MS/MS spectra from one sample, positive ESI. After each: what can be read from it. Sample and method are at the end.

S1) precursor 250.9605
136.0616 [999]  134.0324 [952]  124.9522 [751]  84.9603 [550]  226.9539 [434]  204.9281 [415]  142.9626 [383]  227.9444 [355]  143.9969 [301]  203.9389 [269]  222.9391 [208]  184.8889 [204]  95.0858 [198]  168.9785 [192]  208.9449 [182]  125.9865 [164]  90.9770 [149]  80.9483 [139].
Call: Likely inorganic or metal-containing ion. (p = 0.80). Elutes at 13.4 min.

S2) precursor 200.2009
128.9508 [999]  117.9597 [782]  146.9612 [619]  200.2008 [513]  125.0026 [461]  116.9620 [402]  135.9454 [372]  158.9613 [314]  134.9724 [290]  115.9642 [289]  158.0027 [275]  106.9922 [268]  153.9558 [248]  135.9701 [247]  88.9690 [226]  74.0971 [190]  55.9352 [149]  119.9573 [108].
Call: Best ion formula, uncertain: C12H26NO+. The call may need more than this one scan. Some main peaks are unassigned, so the spectrum may be mixed. Elutes at 13.4 min.

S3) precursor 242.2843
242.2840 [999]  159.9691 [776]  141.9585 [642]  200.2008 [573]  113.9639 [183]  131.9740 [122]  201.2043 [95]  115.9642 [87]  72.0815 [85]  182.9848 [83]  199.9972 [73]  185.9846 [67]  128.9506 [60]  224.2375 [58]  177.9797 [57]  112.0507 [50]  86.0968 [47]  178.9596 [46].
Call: Likely inorganic or metal-containing ion. (p = 0.80). Elutes at 13.5 min.

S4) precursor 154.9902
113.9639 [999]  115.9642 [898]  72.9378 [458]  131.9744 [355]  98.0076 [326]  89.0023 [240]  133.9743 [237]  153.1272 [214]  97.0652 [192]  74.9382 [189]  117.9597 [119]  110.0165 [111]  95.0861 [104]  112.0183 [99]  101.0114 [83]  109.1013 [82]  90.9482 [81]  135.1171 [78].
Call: Likely inorganic or metal-containing ion. (p = 0.80). Elutes at 13.5 min.

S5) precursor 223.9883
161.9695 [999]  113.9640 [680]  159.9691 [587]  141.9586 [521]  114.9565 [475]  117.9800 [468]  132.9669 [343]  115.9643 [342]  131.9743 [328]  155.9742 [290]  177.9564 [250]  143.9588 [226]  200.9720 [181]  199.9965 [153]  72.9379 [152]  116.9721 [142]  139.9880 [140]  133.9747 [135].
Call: Likely inorganic or metal-containing ion. (p = 0.80). Elutes at 13.5 min.

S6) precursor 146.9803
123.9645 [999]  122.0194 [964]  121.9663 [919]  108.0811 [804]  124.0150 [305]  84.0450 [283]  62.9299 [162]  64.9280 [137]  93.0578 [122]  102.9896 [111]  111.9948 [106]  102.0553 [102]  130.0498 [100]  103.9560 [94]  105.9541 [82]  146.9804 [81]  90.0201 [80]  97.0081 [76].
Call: Losses from the precursor: CO2 to 102.9896. Elutes at 13.5 min.

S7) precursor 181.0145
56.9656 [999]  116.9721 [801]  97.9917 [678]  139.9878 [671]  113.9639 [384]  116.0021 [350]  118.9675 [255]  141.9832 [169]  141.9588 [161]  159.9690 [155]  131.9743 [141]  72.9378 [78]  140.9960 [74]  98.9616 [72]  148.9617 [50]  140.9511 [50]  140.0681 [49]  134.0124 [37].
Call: Likely inorganic or metal-containing ion. (p = 0.80). Elutes at 13.5 min.

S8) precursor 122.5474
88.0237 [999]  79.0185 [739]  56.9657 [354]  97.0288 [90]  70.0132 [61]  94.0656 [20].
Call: No annotation. Elutes at 13.5 min.

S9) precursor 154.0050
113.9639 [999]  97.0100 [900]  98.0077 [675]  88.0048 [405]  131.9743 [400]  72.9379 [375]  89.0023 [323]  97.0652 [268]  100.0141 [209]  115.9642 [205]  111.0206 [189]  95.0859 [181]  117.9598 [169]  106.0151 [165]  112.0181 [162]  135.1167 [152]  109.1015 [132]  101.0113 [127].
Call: Unassigned. Elutes at 13.5 min.

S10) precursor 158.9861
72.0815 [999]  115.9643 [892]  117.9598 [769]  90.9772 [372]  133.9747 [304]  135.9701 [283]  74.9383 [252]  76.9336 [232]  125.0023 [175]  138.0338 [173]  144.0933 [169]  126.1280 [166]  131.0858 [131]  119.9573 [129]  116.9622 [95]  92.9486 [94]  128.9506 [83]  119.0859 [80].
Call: Not annotated. Elutes at 13.6 min.

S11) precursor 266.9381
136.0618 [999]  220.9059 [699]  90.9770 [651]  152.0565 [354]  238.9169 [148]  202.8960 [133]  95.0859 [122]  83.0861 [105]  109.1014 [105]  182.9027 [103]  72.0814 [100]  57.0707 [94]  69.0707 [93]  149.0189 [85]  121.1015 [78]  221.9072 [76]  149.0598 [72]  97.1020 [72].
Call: No annotation. Elutes at 13.6 min.

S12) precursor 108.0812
93.0578 [999] [C6H7N+•]  108.0811 [833] [precursor]  87.0046 [217]  96.0098 [79]  94.0610 [67].
Call: [M+H]+ of C7H9N; probably N-Methylaniline, CNc1ccccc1 or a near isomer. Class: Organonitrogen compounds. (p = 0.83). Elutes at 13.6 min.
Candidates for C7H9N [M+H]+, with the chance of each: N-Methylaniline, CNc1ccccc1 0.29; other 0.71

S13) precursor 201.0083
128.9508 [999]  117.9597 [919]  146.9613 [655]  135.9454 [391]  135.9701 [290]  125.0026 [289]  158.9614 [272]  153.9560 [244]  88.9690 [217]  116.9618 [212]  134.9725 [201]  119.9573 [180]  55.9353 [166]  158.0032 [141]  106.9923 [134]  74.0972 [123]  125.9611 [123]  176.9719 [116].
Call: Likely inorganic or metal-containing ion. (p = 0.80). Elutes at 13.6 min.

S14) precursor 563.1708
503.1489 [999] [C32H23O6+]  487.1180 [370] [C31H19O6+]  504.1514 [353]  505.1279 [320] [C31H21O7+]  521.1586 [281]  281.0784 [215]  527.1489 [159] [C34H23O6+]  479.1505 [124] [C30H23O6+]  506.1284 [113]  488.1238 [113]  267.0657 [105] [C16H11O4+]  108.0448 [88]  280.0732 [87]  522.1624 [81]  461.1373 [67]  92.1192 [66]  528.1584 [65]  89.0598 [63].
Call: Best ion formula, uncertain: C34H27O8+. (p = 0.83). Elutes at 13.7 min.

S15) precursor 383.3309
383.3307 [999] [precursor]  81.0705 [206] [C6H9+]  95.0859 [51] [C7H11+]  157.1010 [47] [C12H13+]  107.0494 [32] [C7H7O+]  247.2422 [27] [C18H31+]  90.9773 [24]  57.0706 [22] [C4H9+]  149.1325 [22] [C11H17+]  365.3203 [21] [C27H41+]  109.1015 [20] [C8H13+]  121.1011 [19] [C9H13+]  135.1172 [19] [C10H15+]  69.0706 [18] [C5H9+]  163.1481 [17] [C12H19+]  97.1014 [17] [C7H13+]  107.0859 [17] [C8H11+]  175.1120 [17] [C12H15O+].
Call: Tentatively 3,5-cholestadien-7-one, CC(C)CCCC(C)C1CCC2C3C(=O)C=C4C=CCCC4(C)C3CCC12C or a related isomer (C27H42O, [M+H]+). (p = 0.51). Elutes at 13.7 min.
Candidates for C27H42O [M+H]+, with the chance of each: 3,5-cholestadien-7-one, CC(C)CCCC(C)C1CCC2C3C(=O)C=C4C=CCCC4(C)C3CCC12C 0.23; CC(C)CCCC(C)C1CCC2C3=CC=C4CC(=O)CCC4(C)C3CCC21C 0.20; CC(C)CCCC(C)C1CCC2C3=CC(=O)C4CC=CCC4(C)C3CCC21C 0.06; other 0.51

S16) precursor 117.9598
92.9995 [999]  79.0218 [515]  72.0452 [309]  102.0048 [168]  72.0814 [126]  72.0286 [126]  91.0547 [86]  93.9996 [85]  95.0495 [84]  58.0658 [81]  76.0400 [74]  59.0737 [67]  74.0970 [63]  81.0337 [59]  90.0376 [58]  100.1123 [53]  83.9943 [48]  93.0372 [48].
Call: No annotation. Elutes at 13.7 min.

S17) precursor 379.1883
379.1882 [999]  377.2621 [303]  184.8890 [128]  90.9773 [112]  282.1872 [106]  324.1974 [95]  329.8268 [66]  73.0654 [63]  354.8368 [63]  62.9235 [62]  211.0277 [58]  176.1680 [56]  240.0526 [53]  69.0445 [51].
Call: Fragments with one fitting formula: 73.0654 C4H9O+, 69.0445 C3H5N2+. Elutes at 13.8 min.

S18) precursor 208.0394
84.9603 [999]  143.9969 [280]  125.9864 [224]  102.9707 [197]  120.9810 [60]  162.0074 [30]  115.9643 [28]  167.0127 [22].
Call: Reads as calcium adduct ion (CaC7H10N3O2+). (p = 0.80). Elutes at 13.8 min.

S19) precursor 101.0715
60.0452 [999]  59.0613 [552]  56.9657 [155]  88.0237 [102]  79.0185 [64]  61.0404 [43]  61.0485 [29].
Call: Losses from the precursor: C2H2O to 59.0613. Elutes at 13.8 min.

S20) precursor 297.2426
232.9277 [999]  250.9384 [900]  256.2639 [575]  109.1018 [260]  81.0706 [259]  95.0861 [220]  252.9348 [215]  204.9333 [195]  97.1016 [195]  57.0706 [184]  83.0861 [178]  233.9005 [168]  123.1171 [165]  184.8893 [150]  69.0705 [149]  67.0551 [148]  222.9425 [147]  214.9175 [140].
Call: The ion is C18H33O3+. Some main peaks are unassigned, so the spectrum may be mixed. Elutes at 13.9 min.

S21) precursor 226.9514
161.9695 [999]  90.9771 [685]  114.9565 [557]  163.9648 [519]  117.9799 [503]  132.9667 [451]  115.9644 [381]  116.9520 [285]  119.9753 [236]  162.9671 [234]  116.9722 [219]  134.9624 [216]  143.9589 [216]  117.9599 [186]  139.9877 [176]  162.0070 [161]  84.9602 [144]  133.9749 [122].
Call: Likely inorganic or metal-containing ion. (p = 0.80). Elutes at 13.9 min.

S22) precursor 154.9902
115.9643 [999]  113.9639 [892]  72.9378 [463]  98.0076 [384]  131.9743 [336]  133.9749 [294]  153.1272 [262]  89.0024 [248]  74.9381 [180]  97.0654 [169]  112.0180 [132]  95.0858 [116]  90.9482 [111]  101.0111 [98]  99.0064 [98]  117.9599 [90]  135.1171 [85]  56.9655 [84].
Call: Likely inorganic or metal-containing ion. (p = 0.80). Elutes at 13.9 min.

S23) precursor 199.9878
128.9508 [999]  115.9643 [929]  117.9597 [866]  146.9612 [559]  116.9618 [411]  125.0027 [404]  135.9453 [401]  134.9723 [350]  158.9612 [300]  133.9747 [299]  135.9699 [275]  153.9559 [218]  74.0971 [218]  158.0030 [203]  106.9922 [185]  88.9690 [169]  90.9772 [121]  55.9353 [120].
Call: Likely inorganic or metal-containing ion. (p = 0.80). Elutes at 13.9 min.

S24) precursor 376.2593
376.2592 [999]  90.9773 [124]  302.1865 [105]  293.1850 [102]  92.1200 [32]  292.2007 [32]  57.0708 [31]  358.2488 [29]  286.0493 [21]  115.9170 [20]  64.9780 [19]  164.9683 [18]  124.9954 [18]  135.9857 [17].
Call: Best ion formula, uncertain: C21H34N3O3+. The call may need more than this one scan. Elutes at 13.9 min.

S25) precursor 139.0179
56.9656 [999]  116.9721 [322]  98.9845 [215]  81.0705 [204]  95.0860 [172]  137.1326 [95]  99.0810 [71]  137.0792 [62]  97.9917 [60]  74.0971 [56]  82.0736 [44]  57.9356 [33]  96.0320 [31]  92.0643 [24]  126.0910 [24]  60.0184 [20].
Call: Unknown. Elutes at 14.0 min.

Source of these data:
Organism or sample type: Streptomyces nojiriensis
MS platform: Q Exactive HF
Study design: Test upload of LC-MS data from Streptomyces nojiriensis, strain JCM3382, with three runs that appear to be replicates.
Strain: JCM3382
Dataset: Test upload 20210730 test Data set
Tags: none
